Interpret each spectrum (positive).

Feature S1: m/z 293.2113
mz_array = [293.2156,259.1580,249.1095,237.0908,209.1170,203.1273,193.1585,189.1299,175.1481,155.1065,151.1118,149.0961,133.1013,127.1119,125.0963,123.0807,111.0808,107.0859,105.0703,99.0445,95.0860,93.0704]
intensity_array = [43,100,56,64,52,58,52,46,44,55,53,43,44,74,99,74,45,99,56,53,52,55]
The ion is C18H29O3+. RT = 199 s

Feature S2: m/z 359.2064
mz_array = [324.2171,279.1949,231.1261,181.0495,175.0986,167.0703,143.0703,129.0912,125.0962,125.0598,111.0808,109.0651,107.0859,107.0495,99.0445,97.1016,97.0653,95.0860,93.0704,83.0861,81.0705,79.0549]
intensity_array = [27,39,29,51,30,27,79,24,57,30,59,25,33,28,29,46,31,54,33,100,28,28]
Low-mass fragments fit 111.0808 C7H11O+, 97.1016 C7H13+, 95.0860 C7H11+, 93.0704 C7H9+, 83.0861 C6H11+. RT = 199 s

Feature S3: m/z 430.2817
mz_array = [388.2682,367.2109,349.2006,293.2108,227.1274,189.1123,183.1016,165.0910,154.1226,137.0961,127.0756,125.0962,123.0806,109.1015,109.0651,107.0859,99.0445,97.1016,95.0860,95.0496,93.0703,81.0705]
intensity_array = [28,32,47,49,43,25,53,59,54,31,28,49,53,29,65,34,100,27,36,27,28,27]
Best ion formula, uncertain: C22H40NO7+. A better scan would help confirm this. RT = 200 s

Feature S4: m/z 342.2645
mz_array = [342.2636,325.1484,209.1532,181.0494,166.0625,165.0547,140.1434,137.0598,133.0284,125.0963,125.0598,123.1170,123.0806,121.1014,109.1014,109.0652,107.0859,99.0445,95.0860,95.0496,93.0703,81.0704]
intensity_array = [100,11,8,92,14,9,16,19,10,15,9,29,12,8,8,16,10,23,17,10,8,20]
Main product ions: 123.1170 C9H15+, 99.0445 C5H7O2+. Best ion formula, uncertain: C19H36NO4+. RT = 201 s

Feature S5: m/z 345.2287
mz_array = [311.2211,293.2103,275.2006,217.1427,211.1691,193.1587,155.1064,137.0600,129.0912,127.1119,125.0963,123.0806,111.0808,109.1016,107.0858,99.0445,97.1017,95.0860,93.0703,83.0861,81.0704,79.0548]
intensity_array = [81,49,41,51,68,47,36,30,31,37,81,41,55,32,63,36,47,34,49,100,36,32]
Low-mass fragments fit 111.0808 C7H11O+, 107.0858 C8H11+, 97.1017 C7H13+, 93.0703 C7H9+, 83.0861 C6H11+. Tentative formulas, best first: C18H33O6+, score 0.39. RT = 201 s

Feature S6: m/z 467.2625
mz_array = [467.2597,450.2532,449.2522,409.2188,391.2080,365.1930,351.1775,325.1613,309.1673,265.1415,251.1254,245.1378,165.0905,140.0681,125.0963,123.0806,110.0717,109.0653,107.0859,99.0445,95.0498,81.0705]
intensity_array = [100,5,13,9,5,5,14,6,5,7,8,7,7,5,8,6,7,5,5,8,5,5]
Mass differences fit H2O to 449.2522. Likely formula C23H40O8 ([M+Na]+, ion C23H40NaO8+). A better scan would help confirm this. RT = 201 s

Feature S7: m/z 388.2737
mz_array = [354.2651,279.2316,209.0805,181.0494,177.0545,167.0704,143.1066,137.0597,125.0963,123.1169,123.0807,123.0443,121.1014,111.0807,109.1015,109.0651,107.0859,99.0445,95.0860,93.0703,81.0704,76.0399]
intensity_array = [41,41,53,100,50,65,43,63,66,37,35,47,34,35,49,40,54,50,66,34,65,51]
Low-mass fragments fit 107.0859 C8H11+, 99.0445 C5H7O2+, 95.0860 C7H11+, 81.0704 C6H9+, 76.0399 C2H6NO2+. RT = 202 s

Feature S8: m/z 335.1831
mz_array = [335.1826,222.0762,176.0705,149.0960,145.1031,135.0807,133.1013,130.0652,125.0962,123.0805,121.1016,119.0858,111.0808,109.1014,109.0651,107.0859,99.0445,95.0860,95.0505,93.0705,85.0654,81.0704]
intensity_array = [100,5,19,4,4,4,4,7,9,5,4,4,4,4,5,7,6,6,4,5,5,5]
Best ion formula, uncertain: C17H28NaO5+. This ion alone may not settle the call. RT = 202 s

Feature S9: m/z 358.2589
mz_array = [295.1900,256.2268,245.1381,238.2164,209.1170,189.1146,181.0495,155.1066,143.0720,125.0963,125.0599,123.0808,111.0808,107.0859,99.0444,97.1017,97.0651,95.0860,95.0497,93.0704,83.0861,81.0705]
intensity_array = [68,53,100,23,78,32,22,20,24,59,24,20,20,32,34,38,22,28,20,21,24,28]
Best ion formula, uncertain: C19H36NO5+. This spectrum alone may not be enough to confirm it. RT = 203 s

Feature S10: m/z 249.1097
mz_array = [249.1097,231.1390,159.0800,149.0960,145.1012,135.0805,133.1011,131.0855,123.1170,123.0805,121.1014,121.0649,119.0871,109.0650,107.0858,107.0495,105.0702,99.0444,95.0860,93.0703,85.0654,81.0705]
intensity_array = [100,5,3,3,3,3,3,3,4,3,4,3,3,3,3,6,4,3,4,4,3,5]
Main product ions: 107.0495 C7H7O+, 93.0703 C7H9+, 81.0705 C6H9+. Best ion formula, uncertain: C12H18NaO4+. RT = 203 s

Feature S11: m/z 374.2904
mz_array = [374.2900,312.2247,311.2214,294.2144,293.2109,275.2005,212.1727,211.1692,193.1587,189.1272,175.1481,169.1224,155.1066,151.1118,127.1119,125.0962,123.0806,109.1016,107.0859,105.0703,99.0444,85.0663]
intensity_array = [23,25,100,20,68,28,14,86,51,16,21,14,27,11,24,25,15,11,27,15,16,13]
Best ion formula, uncertain: C20H40NO5+. This spectrum alone may not be enough to confirm it. RT = 204 s

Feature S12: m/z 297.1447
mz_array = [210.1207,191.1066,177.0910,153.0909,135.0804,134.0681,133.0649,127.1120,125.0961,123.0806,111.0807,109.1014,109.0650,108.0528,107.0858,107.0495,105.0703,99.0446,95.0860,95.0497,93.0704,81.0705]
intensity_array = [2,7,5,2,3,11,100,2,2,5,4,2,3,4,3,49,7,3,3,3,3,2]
Low-mass fragments fit 107.0495 C7H7O+, 105.0703 C8H9+. Tentative formulas, best first: C14H21N2O5+, score 0.70. The first would be C14H20N2O5 as [M+H]+. RT = 205 s

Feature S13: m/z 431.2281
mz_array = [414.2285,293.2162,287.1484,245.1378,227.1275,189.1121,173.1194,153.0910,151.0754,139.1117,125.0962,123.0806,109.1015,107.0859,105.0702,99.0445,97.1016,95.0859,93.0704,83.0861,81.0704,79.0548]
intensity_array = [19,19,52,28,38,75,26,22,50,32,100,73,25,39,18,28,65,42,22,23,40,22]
Peaks explained: 287.1484 C14H23O6+, 189.1121 C9H17O4+, 151.0754 C9H11O2+, 97.1016 C7H13+, 95.0859 C7H11+, 81.0704 C6H9+. Best ion formula, uncertain: C21H35O9+. RT = 205 s

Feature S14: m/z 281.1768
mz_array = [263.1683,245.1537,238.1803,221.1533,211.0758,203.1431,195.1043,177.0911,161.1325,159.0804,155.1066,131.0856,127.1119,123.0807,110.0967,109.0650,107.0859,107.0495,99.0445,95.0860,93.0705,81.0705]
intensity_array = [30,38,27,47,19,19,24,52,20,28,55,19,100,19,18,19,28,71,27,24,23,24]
Low-mass fragments fit 127.1119 C8H15O+, 107.0859 C8H11+, 107.0495 C7H7O+, 99.0445 C5H7O2+, 95.0860 C7H11+. RT = 206 s

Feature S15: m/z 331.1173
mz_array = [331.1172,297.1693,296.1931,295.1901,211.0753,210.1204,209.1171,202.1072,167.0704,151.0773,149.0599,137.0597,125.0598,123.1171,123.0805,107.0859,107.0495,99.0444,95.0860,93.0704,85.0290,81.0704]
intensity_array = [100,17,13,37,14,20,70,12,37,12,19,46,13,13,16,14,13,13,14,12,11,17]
Best ion formula, uncertain: C18H19O6+. A better scan would help confirm this. RT = 207 s

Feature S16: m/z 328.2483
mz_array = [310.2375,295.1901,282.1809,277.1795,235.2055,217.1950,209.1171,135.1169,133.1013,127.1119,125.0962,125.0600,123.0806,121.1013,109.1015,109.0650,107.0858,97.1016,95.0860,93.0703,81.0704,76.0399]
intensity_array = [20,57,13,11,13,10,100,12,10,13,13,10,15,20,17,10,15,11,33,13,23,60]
Mass differences fit H2O to 310.2375. Fragments: 95.0860 C7H11+, 76.0399 C2H6NO2+. Best ion formula, uncertain: C18H34NO4+. Likely class: Carboxylic acids and derivatives. RT = 208 s

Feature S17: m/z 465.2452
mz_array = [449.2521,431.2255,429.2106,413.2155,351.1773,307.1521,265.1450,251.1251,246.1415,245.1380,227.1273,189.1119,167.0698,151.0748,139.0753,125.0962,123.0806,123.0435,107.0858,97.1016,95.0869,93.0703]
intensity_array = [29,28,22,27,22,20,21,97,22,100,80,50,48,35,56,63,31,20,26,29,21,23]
Low-mass fragments fit 107.0858 C8H11+, 97.1016 C7H13+, 93.0703 C7H9+. Tentative formulas, best first: C23H38NaO8+, score 0.13. RT = 209 s

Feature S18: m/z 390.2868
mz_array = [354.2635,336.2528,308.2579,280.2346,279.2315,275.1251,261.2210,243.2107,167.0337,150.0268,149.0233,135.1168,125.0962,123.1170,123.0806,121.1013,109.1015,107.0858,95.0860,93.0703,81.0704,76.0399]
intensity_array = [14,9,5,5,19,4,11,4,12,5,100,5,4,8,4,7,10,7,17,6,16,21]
Low-mass fragments fit 123.1170 C9H15+, 109.1015 C8H13+, 95.0860 C7H11+, 81.0704 C6H9+, 76.0399 C2H6NO2+. RT = 209 s

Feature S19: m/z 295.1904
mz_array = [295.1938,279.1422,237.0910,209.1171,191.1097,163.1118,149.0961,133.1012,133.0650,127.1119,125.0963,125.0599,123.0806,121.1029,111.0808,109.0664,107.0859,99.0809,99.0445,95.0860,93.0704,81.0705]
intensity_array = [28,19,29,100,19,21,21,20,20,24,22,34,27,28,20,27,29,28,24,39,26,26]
Peaks explained: 209.1171 C12H17O3+, 125.0599 C7H9O2+, 95.0860 C7H11+. Likely formula C17H26O4 ([M+H]+, ion C17H27O4+). RT = 211 s

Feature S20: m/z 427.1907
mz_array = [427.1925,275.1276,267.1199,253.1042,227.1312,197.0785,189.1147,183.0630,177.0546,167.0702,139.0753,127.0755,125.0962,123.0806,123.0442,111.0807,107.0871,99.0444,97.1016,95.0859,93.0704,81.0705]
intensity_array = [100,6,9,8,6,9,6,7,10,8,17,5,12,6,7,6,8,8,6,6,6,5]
Low-mass fragments fit 123.0442 C7H7O2+, 111.0807 C7H11O+, 99.0444 C5H7O2+, 97.1016 C7H13+, 93.0704 C7H9+. RT = 211 s

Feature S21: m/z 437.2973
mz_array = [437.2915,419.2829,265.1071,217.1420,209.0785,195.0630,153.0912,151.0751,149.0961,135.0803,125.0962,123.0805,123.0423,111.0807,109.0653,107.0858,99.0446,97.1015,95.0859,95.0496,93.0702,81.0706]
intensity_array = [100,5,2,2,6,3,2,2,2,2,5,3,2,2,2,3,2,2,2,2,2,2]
Low-mass fragments fit 109.0653 C7H9O+, 107.0858 C8H11+, 95.0859 C7H11+, 95.0496 C6H7O+, 81.0706 C6H9+. RT = 212 s

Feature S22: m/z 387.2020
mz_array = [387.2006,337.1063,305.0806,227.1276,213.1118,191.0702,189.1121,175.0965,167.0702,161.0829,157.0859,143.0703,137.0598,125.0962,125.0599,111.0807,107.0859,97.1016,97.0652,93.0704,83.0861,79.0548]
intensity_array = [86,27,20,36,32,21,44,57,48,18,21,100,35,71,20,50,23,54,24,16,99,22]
Best ion formula, uncertain: C19H31O8+. A better scan would help confirm this. RT = 212 s

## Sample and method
Species: Homo sapiens
Mass spectrometer: Q Exactive
Preparation in this study: Swabs extracted in solvent and analysed by LC-MS/MS on a Q Exactive.
Sample: area: right; material: skin swab
Dataset: MS Group 3 through 3
